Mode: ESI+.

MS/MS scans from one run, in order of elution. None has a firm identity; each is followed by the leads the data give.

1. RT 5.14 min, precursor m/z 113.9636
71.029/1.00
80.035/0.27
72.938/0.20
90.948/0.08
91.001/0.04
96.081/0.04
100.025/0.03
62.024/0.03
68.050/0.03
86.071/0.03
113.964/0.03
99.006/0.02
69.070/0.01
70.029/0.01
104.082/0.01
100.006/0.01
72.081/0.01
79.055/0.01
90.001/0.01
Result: Likely iron adduct ion: FeC2H4NO+. A better scan would help confirm this. Confidence 0.95.

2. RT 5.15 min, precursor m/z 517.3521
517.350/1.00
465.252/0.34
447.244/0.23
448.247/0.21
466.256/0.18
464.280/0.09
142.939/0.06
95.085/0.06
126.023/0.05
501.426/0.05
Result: Ion formula probably C31H49O6+. A better scan would help confirm this.

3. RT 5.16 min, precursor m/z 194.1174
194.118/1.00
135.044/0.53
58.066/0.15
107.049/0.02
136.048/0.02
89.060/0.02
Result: Tentatively (4-carboxyphenyl)methyl-trimethylazanium, C[N+](C)(C)Cc1ccc(C(=O)O)cc1 (C11H16NO2, [M]+). Confidence 0.58.
Annotated peaks: m/z 58.066 C3H8N+ (C8H8O2 lost) | m/z 107.049 C7H7O+ (C4H9NO lost) | m/z 135.044 C8H7O2+ (C3H9N lost) | m/z 194.118 C11H16NO2+ (precursor)
Candidates for C11H16NO2 [M]+, with the chance of each: (4-carboxyphenyl)methyl-trimethylazanium, C[N+](C)(C)Cc1ccc(C(=O)O)cc1 (0.58) | (3-carboxyphenyl)methyl-trimethylazanium, C[N+](C)(C)Cc1cccc(C(=O)O)c1 (0.06) | other (0.36)

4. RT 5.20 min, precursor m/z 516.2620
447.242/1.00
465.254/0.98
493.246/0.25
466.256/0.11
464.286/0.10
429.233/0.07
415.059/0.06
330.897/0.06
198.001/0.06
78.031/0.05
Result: Formula candidates: C25H42NO8S+ 0.15.

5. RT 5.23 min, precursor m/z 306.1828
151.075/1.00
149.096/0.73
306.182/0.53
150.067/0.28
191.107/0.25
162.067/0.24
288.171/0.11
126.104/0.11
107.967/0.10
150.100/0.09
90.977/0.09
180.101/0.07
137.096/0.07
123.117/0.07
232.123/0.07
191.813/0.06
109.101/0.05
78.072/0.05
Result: By mass alone: 137.096 C9H13O+, 123.117 C9H15+, 109.101 C8H13+. Formula candidates: C14H29NO4P+ 0.21.

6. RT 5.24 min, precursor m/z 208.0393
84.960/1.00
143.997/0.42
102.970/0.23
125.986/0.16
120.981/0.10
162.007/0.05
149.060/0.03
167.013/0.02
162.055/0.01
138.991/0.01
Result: Likely calcium adduct ion: CaC7H10N3O2+. Confidence 0.80.

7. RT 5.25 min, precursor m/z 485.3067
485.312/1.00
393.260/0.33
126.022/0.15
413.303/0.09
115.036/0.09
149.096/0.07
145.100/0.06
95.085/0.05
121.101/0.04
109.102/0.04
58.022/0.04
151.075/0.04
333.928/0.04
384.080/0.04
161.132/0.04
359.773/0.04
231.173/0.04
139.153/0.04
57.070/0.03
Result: Ion formula probably C24H46NaO8+. A better scan would help confirm this. Confidence 0.87.
Annotated peaks: m/z 57.070 C4H9+ | m/z 95.085 C7H11+ | m/z 109.102 C8H13+ | m/z 115.036 C3H8NaO3+ | m/z 121.101 C9H13+ | m/z 149.096 C10H13O+ | m/z 151.075 C9H11O2+ | m/z 161.132 C12H17+ | m/z 231.173 C14H24NaO+ | m/z 393.260 C21H38NaO5+ (C3H8O3 lost) | m/z 485.312 C24H46NaO8+ (precursor)

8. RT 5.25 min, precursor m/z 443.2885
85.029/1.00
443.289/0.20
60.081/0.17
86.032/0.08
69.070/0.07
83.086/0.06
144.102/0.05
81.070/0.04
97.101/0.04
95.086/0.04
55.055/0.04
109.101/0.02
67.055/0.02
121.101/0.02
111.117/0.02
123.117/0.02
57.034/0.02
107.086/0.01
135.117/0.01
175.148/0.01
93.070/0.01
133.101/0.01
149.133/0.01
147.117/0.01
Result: Ion formula probably C24H40N2NaO4+. Another ion of the same compound would help confirm this. Confidence 0.88.
Annotated peaks: m/z 60.081 C3H10N+ | m/z 69.070 C5H9+ | m/z 81.070 C6H9+ | m/z 83.086 C6H11+ | m/z 85.029 C4H5O2+ | m/z 97.101 C7H13+ | m/z 144.102 C7H14NO2+ | m/z 443.289 C24H40N2NaO4+ (precursor)

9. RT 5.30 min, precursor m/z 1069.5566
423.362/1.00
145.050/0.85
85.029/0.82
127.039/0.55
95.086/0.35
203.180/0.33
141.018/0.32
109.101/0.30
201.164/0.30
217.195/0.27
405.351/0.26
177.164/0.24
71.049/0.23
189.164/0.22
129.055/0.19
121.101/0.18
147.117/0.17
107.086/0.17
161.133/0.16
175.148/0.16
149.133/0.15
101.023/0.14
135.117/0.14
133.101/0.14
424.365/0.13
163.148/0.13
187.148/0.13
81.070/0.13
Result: [M+H]+ of C54H84O21; probably Soyasaponin bg, CC1=C(O)C(=O)CC(OC2CC(C)(C)CC3C4=CCC5C6(C)CCC(OC7OC(C(=O)O)C(O)C(O)C7OC7OC(CO)C(O)C(O)C7OC7OC(C)C(O)C(O)C7O)C(C)(CO)C6CCC5(C)C4(C)CCC23C)O1 or a near isomer. Confidence 0.90.
Annotated peaks: m/z 71.049 C4H7O+ | m/z 81.070 C6H9+ | m/z 85.029 C4H5O2+ | m/z 95.086 C7H11+ | m/z 101.023 C4H5O3+ | m/z 107.086 C8H11+ | m/z 109.101 C8H13+ | m/z 121.101 C9H13+ | m/z 127.039 C6H7O3+ | m/z 129.055 C6H9O3+ | m/z 133.101 C10H13+ | m/z 135.117 C10H15+ | m/z 141.018 C6H5O4+ | m/z 145.050 C6H9O4+ | m/z 147.117 C11H15+ | m/z 149.133 C11H17+ | m/z 161.133 C12H17+ | m/z 163.148 C12H19+ | m/z 175.148 C13H19+ | m/z 177.164 C13H21+ | m/z 187.148 C14H19+ | m/z 189.164 C14H21+ | m/z 201.164 C15H21+ | m/z 203.180 C15H23+ | m/z 217.195 C16H25+ | m/z 405.351 C30H45+ | m/z 423.362 C30H47O+
Candidates, with the chance of each: Soyasaponin bg, CC1=C(O)C(=O)CC(OC2CC(C)(C)CC3C4=CCC5C6(C)CCC(OC7OC(C(=O)O)C(O)C(O)C7OC7OC(CO)C(O)C(O)C7OC7OC(C)C(O)C(O)C7O)C(C)(CO)C6CCC5(C)C4(C)CCC23C)O1 as [M+H]+ (0.21) | Primulic acid, CC1OC(OC2C(OC3CCC4(C)C(CCC5(C)C4CC=C4C6CC(C)(C)CCC6(CO)C(O)CC45C)C3(C)C)OC(C(=O)O)C(OC3OC(COC4OC(CO)C(O)C(O)C4O)C(O)C(O)C3O)C2O)C(O)C(O)C1O as [M+H-2H2O]+ (0.03) | other (0.76)

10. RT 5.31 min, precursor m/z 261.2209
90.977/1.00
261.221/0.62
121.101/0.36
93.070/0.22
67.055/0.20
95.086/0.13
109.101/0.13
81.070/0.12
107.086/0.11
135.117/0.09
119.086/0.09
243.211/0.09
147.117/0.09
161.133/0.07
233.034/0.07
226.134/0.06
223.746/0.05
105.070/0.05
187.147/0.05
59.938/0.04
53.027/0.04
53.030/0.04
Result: The ion is C18H29O+. Confidence 1.00.
Annotated peaks: m/z 67.055 C5H7+ (C13H22O lost) | m/z 81.070 C6H9+ (C12H20O lost) | m/z 93.070 C7H9+ (C11H20O lost) | m/z 95.086 C7H11+ (C11H18O lost) | m/z 105.070 C8H9+ (C10H20O lost) | m/z 107.086 C8H11+ (C10H18O lost) | m/z 109.101 C8H13+ (C10H16O lost) | m/z 119.086 C9H11+ (C9H18O lost) | m/z 121.101 C9H13+ (C9H16O lost) | m/z 135.117 C10H15+ (C8H14O lost) | m/z 147.117 C11H15+ (C7H14O lost) | m/z 161.133 C12H17+ (C6H12O lost) | m/z 187.147 C14H19+ (C4H10O lost) | m/z 243.211 C18H27+ (H2O lost) | m/z 261.221 C18H29O+ (precursor)

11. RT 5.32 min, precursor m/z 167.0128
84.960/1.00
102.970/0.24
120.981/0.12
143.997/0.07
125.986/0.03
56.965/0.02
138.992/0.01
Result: Reads as inorganic or metal-containing ion. Confidence 0.80.

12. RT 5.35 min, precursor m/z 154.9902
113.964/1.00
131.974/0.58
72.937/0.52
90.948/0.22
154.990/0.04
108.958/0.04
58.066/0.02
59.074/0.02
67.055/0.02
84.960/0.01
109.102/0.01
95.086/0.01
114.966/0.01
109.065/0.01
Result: Reads as inorganic or metal-containing ion. Confidence 0.80.

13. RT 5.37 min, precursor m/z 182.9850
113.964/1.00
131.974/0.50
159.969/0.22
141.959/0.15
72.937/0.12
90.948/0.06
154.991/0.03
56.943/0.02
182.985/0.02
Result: Reads as inorganic or metal-containing ion. Confidence 0.80.

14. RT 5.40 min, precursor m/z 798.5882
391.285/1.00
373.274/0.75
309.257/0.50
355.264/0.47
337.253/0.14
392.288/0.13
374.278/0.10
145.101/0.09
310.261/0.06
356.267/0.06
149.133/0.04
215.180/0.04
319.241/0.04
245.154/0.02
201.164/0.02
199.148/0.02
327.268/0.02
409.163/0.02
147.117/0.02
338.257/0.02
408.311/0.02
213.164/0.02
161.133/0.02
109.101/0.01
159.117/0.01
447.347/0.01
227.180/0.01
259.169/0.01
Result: [2M+NH4]+ of C24H38O4; probably 12-Ketolithocholic acid, CC(CCC(=O)O)C1CCC2C3CCC4CC(O)CCC4(C)C3CC(=O)C12C or a near isomer. Another ion of the same compound would help confirm this. Confidence 0.78.
Annotated peaks: m/z 145.101 C11H13+ | m/z 149.133 C11H17+ | m/z 309.257 C23H33+ | m/z 337.253 C24H33O+ | m/z 355.264 C24H35O2+ | m/z 373.274 C24H37O3+ | m/z 391.285 C24H39O4+

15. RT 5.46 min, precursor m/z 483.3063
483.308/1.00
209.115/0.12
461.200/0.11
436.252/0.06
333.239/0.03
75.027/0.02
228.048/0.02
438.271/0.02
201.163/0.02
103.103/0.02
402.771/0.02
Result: Ion formula probably C28H44NaO5+. A better scan would help confirm this.
